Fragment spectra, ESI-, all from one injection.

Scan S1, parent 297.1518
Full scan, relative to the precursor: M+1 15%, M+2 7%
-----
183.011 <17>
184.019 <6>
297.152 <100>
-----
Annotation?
[M-H]- of C16H26O3S; a weak lead is 4-decan-3-ylbenzenesulfonic acid, CCCCCCCC(CC)c1ccc(S(=O)(=O)O)cc1 or something close to it. Class: Benzene and substituted derivatives. (p = 0.51). RT 0.5 min. Energy setting: 30.
Candidates for C16H26O3S [M-H]-, with the chance of each: 4-decan-2-ylbenzenesulfonic acid, CCCCCCCCC(C)c1ccc(S(=O)(=O)O)cc1, p=0.18; 4-decan-3-ylbenzenesulfonic acid, CCCCCCCC(CC)c1ccc(S(=O)(=O)O)cc1, p=0.07; C10-LAS, CCCCCCC(CCC)c1ccc(S(=O)(=O)O)cc1, p=0.05; 4-decan-5-ylbenzenesulfonic acid, CCCCCC(CCCC)c1ccc(S(=O)(=O)O)cc1, p=0.03; not listed, p=0.67

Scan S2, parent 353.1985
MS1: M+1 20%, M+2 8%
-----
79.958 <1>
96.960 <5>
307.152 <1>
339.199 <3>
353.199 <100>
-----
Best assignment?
Tentative composition C16H33O6S-. (p = 0.51). RT 0.5 min. Energy setting: 30.
Candidates for C16H34O6S [M-H]-, with the chance of each: 1-hydroperoxyhexadecan-4-yl hydrogen sulfate, CCCCCCCCCCCCC(CCCOO)OS(=O)(=O)O, p=0.15; 2-(2-dodecoxyethoxy)ethyl hydrogen sulfate, CCCCCCCCCCCCOCCOCCOS(=O)(=O)O, p=0.03; not listed, p=0.82

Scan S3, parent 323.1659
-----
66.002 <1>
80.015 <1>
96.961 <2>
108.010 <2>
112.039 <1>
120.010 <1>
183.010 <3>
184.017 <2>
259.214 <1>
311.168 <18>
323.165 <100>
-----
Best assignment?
Tentative composition C18H27O3S-. This scan alone may not settle the call. (p = 0.71). RT 0.5 min. Energy setting: 30.
Candidates for C18H28O3S [M-H]-, with the chance of each: 4-[6-(3-methylcyclopentyl)hexan-3-yl]benzenesulfonic acid, CCC(CCCC1CCC(C)C1)c1ccc(S(=O)(=O)O)cc1, p=0.12; 4-[6-(3-methylcyclopentyl)hexan-2-yl]benzenesulfonic acid, CC1CCC(CCCCC(C)c2ccc(S(=O)(=O)O)cc2)C1, p=0.04; 4-(7-cyclopentylheptan-2-yl)benzenesulfonic acid, CC(CCCCCC1CCCC1)c1ccc(S(=O)(=O)O)cc1, p=0.04; CCCCCCCC1CCC(C)c2ccc(S(=O)(=O)O)cc21, p=0.03; not listed, p=0.77

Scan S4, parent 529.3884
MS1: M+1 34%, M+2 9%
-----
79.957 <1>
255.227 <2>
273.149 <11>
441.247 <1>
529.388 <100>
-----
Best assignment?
Tentative composition C30H57O5S-. RT 0.5 min. Energy setting: 30.

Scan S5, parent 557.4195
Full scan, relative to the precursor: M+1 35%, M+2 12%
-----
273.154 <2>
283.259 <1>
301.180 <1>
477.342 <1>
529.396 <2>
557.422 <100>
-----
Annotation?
Tentative composition C35H57O5-. Another ion of the same compound would help confirm this. RT 0.5 min. Energy setting: 30.

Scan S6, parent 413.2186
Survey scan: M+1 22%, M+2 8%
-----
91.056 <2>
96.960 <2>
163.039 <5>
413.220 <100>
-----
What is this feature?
Tentative composition C18H37O8S-. Another ion of the same compound would help confirm this. (p = 0.68). RT 0.5 min. Energy setting: 30.

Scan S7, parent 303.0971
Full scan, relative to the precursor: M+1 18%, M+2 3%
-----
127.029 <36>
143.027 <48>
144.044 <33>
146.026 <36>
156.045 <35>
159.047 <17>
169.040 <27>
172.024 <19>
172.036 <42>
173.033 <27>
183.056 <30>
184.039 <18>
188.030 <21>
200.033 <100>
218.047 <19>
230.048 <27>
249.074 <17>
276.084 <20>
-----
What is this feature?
Likely formula C15H16N2O5 ([M-H]-, ion C15H15N2O5-). (p = 0.81). RT 0.5 min. Energy setting: 30.

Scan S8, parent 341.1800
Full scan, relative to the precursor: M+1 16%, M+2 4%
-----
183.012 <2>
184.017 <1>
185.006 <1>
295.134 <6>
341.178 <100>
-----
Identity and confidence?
Likely formula C18H30O4S ([M-H]-, ion C18H29O4S-). Class: Benzene and substituted derivatives. This scan alone may not settle the call. (p = 0.90). RT 0.5 min. Energy setting: 30.

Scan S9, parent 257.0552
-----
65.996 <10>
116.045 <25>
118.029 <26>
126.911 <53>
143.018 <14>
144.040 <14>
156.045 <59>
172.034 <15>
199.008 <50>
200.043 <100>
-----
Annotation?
Tentative composition C13H9N2O4-. This scan alone may not settle the call. Much of the strong signal is not assigned to this ion. RT 0.5 min. Energy setting: 30.

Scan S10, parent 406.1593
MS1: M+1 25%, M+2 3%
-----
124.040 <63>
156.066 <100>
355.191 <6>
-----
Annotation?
Main product ions: 156.066 C7H10NO3-, 124.040 C6H6NO2-. Tentative composition C19H24N3O7-. (p = 0.54). RT 0.5 min. Energy setting: 30.

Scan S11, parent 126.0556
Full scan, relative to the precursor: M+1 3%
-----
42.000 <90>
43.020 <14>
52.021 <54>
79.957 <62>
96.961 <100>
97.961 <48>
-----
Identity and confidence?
The ion is C6H8NO2-. This scan alone may not settle the call. Much of the strong signal is not assigned to this ion. RT 0.5 min. Energy setting: 30.

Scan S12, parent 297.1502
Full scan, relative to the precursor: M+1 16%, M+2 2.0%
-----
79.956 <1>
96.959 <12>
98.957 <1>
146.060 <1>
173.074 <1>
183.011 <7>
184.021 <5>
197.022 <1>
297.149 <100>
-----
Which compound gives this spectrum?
The ion is C16H25O3S-. Class: Benzene and substituted derivatives. (p = 0.98). RT 0.5 min. Energy setting: 30.

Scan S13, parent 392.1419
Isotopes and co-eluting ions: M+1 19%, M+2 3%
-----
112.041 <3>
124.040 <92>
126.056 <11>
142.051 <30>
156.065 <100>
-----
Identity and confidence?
Formula candidates: C23H23NO3P- (100% of fragment height); C18H22N3O7- (100% of fragment height). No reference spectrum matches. RT 0.5 min. Energy setting: 30.

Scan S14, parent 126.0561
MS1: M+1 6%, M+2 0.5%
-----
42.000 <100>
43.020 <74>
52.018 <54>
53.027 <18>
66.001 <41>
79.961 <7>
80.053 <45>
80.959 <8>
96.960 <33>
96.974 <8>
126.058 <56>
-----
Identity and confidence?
By mass alone: 52.018 C3H2N-, 43.020 C2H3O-. Formula candidates: C6H8NO2- (53% of fragment height). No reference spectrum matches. RT 0.5 min. Energy setting: 30.

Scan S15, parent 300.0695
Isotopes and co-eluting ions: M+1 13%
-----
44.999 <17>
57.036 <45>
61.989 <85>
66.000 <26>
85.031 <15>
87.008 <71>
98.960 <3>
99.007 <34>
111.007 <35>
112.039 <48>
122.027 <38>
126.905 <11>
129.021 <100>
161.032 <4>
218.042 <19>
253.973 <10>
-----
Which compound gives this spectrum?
Tentative composition C12H14NO8-. Another ion of the same compound would help confirm this. (p = 0.68). RT 0.5 min. Energy setting: 30.

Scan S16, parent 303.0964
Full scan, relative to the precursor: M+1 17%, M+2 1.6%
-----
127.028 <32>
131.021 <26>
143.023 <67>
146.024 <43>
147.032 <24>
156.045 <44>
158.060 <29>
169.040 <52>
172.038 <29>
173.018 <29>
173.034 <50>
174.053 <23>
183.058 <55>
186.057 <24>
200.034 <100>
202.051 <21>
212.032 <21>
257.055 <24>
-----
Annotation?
Mass differences fit C2H6O to 257.055, C5H7NO3 to 174.053. Likely formula C15H16N2O5 ([M-H]-, ion C15H15N2O5-). (p = 0.79). RT 0.6 min. Energy setting: 30.

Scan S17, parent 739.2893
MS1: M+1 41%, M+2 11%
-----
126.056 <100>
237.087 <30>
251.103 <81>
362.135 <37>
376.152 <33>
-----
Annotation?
Formula candidates: C34H47N2O16- (100% of fragment height). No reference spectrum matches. RT 0.6 min. Energy setting: 30.

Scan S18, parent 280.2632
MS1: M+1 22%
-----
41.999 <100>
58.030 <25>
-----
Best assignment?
Tentative composition C18H34NO-. (p = 0.62). RT 0.6 min. Energy setting: 30.

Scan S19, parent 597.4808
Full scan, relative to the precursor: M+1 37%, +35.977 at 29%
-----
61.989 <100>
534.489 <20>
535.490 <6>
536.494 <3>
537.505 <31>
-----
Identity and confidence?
Formula candidates: C34H65N2O6- (96% of fragment height). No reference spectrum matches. RT 0.6 min. Energy setting: 30.

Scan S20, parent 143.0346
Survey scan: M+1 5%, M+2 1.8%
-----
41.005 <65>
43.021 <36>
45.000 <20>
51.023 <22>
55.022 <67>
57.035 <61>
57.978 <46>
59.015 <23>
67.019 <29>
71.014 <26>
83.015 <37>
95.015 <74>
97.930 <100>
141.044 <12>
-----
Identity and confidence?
Mass differences fit C3H2O3 to 57.035. The ion is C6H7O4-. Much of the strong signal is not assigned to this ion. RT 0.6 min. Energy setting: 30.

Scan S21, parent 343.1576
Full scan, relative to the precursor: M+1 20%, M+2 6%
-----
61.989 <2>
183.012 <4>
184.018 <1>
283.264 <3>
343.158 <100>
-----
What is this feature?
The ion is C17H27O5S-. Another ion of the same compound would help confirm this. RT 0.6 min. Energy setting: 30.

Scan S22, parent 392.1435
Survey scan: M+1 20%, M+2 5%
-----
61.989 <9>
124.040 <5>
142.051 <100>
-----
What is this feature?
Formula candidates: C18H22N3O7- (100% of fragment height). If right, neutral C18H23N3O7, [M-H]-. Under C18H22N3O7-: main product ions: 142.051 C6H8NO3-, 124.040 C6H6NO2-. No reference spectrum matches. RT 0.6 min. Energy setting: 30.

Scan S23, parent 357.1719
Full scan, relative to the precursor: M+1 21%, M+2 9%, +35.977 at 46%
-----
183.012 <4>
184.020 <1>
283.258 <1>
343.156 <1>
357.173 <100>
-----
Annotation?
Likely formula C16H26O3S ([M+CH3COO]-, ion C18H29O5S-). Class: Benzene and substituted derivatives. Another ion of the same compound would help confirm this. (p = 0.86). RT 0.6 min. Energy setting: 30.

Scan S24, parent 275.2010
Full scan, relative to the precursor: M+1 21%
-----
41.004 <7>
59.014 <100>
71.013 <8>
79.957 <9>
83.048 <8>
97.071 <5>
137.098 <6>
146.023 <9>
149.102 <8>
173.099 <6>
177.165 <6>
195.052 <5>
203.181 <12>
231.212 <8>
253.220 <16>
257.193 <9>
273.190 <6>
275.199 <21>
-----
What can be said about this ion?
Likely formula C18H28O2 ([M-H]-, ion C18H27O2-). Class: Fatty Acyls. (p = 0.89). RT 0.6 min. Energy setting: 30.

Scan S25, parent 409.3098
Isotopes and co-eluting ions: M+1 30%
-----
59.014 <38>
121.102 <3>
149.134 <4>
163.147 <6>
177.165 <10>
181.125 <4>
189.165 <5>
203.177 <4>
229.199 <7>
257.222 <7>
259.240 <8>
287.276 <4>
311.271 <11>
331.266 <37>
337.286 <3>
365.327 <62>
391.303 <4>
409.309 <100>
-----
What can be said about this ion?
Mass differences fit C6H6 to 331.266. Tentative composition C28H41O2-. This scan alone may not settle the call. (p = 0.81). RT 0.6 min. Energy setting: 30.

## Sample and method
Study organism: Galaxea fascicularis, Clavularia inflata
MS platform: ABI Sciex 6600 TripleTOF
Study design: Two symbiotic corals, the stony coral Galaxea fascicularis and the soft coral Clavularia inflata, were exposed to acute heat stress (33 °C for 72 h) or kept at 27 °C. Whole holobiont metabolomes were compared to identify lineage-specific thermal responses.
Treatment: control (27 °C)
Method: HILIC, negative mode
Time: 72 h
Material: whole coral holobiont
Run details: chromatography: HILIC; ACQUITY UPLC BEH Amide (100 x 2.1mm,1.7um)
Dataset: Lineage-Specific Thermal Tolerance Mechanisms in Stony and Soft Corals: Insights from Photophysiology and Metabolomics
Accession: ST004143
